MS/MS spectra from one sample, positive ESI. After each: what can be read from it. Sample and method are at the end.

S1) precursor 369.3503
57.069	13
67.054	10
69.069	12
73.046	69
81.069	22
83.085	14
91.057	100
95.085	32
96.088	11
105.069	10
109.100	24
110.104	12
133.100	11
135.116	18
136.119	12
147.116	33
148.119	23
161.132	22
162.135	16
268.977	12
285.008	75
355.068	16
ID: Ion formula C27H45+; adduct and structure open. A better scan would help confirm this. Much of the strong signal is not assigned to this ion. Eluted at 4.5 min.

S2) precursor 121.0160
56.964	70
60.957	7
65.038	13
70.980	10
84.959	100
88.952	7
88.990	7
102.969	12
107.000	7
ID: Probably not a sample metabolite as such: calcium adduct ion, CaC2H9O3+. Confidence 0.84. Eluted at 4.5 min.

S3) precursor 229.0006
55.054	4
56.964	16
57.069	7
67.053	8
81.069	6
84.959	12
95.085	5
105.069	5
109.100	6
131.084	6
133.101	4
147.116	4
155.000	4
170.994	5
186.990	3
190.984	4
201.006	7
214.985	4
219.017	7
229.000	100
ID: Mass differences fit CO to 201.006, C2H2O to 186.990, C2H2O3 to 155.000. Eluted at 4.5 min.

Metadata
Acquired on: Orbitrap Fusion Lumos
This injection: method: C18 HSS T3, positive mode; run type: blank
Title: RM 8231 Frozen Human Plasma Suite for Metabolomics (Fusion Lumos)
